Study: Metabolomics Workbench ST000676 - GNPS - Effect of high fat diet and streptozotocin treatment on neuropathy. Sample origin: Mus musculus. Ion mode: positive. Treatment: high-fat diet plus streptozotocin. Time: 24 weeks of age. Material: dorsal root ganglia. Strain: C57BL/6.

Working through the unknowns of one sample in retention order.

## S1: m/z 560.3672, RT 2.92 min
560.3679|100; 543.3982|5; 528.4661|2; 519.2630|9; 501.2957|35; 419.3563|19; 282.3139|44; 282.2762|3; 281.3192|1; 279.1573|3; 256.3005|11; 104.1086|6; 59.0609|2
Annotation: Tentative composition C27H56NNaO7P+.
Annotated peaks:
  m/z 256.3005 C17H38N+
  m/z 282.3139 C19H40N+
  m/z 501.2957 C24H47NaO7P+ (loss of C3H9N)
  m/z 560.3679 precursor

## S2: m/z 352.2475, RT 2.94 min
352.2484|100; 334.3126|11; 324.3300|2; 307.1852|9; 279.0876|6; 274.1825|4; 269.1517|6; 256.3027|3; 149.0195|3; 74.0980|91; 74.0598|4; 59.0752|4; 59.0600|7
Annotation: Ion formula C20H34NO4+; adduct and structure open. This scan alone may not settle the call.

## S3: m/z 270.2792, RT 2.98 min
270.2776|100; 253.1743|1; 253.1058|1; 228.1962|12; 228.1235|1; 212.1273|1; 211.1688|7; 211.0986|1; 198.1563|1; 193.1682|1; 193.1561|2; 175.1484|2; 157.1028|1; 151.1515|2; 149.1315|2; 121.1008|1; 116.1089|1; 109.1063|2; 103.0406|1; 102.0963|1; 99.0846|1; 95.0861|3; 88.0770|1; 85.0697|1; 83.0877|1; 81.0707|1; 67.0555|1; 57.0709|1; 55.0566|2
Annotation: Tentative composition C17H36NO+. This spectrum alone may not be enough to confirm it.

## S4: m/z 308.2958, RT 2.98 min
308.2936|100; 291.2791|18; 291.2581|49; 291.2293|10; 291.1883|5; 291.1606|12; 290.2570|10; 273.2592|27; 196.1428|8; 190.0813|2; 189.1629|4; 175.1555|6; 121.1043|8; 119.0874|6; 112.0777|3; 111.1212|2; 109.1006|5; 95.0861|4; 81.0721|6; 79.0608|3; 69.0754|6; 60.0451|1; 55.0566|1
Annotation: Tentative composition C20H38NO+. This scan alone may not settle the call.

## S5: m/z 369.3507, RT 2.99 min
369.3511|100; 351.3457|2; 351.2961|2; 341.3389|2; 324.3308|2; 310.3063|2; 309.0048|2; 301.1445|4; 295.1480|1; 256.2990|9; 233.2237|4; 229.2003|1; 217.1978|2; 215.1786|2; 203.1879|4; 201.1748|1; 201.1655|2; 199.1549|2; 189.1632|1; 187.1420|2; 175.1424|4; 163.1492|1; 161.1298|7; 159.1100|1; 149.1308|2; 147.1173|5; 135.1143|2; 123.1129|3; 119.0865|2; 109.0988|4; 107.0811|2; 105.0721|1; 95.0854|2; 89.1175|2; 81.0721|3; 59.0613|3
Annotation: Ion formula C27H45+; adduct and structure open.

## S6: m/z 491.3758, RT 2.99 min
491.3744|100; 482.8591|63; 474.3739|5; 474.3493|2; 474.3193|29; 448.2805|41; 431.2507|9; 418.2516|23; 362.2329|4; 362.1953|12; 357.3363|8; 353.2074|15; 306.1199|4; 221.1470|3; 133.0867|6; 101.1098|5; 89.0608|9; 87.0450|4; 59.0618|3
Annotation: By mass alone: 133.0867 C6H13O3+, 89.0608 C4H9O2+, 87.0450 C4H7O2+. Formula: undetermined. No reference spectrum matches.

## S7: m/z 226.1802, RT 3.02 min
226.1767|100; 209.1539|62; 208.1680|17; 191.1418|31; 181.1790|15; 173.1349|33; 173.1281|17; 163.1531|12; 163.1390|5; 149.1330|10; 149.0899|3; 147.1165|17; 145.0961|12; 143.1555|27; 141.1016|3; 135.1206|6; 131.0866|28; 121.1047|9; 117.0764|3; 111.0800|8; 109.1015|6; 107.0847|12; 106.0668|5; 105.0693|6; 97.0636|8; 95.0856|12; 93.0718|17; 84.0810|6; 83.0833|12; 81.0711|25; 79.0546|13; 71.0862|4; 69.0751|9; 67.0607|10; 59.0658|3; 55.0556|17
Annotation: Neutral losses: NH3 to 209.1539. By mass alone: 149.1330 C11H17+, 109.1015 C8H13+, 95.0856 C7H11+, 84.0810 C5H10N+, 81.0711 C6H9+, 79.0546 C6H7+, 71.0862 C5H11+. Formula: undetermined. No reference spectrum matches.

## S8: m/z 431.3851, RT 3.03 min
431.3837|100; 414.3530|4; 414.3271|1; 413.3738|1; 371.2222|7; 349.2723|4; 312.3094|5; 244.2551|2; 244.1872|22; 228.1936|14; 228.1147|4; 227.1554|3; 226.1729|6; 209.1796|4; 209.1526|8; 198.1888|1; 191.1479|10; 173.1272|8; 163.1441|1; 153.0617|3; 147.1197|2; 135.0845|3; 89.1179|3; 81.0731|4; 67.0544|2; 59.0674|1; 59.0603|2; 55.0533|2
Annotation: By mass alone: 67.0544 C5H7+, 59.0603 C2H7N2+, 55.0533 C4H7+. Formula: undetermined. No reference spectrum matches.

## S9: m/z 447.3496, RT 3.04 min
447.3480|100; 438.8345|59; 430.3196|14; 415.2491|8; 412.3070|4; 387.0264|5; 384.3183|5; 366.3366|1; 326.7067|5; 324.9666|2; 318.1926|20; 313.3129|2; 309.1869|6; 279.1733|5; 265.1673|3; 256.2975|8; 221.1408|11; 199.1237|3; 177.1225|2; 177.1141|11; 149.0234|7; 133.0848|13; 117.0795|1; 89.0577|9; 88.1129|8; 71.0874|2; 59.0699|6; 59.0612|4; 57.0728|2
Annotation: Tentative composition C28H47O4+. This scan alone may not settle the call.

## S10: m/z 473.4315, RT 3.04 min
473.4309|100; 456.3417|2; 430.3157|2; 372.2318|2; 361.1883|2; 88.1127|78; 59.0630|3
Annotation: By mass alone: 88.1127 C5H14N+. Formula candidates: C27H57N2O4+ 0.14. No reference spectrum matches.

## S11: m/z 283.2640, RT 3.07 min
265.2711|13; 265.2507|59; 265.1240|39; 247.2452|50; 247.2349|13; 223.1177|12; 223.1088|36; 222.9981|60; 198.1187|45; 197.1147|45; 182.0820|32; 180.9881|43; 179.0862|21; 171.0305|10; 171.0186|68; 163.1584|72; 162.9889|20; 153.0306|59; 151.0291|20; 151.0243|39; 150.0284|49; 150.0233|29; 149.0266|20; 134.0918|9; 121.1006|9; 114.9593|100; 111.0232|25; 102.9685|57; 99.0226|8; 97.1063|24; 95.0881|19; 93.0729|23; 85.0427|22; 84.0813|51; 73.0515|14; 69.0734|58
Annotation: Neutral losses: 2 H2O to 247.2452. Formula: undetermined. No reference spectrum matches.

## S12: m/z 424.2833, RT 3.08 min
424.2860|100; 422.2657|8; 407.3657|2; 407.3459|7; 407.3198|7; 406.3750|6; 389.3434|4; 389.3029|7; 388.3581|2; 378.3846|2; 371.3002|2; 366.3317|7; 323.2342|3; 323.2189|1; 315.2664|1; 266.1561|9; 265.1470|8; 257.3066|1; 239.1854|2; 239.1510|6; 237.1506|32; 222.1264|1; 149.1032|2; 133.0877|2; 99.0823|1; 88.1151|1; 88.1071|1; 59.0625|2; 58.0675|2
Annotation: Tentative composition C27H38NO3+.
Annotated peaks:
  m/z 237.1506 C17H19N+•
  m/z 239.1510 C13H21NO3+•
  m/z 265.1470 C18H19NO+•
  m/z 266.1561 C18H20NO+
  m/z 424.2860 precursor

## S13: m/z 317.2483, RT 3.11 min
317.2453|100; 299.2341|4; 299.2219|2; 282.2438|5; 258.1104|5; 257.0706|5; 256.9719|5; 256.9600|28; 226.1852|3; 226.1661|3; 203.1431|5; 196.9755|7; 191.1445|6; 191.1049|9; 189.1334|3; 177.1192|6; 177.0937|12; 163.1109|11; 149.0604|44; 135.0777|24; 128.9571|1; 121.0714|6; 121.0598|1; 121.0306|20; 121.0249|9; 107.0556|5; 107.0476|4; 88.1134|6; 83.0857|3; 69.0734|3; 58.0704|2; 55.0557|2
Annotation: Tentative composition C21H33O2+. This scan alone may not settle the call.

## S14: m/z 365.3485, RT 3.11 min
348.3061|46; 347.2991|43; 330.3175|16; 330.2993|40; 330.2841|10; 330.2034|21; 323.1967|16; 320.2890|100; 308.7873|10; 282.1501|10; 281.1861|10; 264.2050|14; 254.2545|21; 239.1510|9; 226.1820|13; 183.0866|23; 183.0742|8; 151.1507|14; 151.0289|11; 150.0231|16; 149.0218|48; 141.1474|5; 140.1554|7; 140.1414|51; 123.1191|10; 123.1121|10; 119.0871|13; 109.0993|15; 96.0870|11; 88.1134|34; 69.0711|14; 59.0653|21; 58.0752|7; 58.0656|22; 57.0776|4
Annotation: By mass alone: 88.1134 C5H14N+, 69.0711 C5H9+, 58.0656 C3H8N+. Formula: undetermined. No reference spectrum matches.

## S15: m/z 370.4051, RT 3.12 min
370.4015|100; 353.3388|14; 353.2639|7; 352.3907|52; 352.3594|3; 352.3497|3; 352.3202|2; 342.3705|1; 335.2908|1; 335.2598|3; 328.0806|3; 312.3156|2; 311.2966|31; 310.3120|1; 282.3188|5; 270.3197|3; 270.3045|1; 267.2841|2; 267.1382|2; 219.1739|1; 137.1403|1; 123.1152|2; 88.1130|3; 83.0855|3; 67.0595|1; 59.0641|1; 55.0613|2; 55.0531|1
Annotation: By mass alone: 88.1130 C5H14N+, 83.0855 C6H11+. Formula: undetermined. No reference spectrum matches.

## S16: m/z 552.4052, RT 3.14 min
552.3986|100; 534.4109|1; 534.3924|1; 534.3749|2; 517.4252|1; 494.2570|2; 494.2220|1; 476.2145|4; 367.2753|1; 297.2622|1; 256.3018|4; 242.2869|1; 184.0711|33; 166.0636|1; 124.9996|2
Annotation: Ion formula C28H59NO7P+; adduct and structure open. This scan alone may not settle the call.
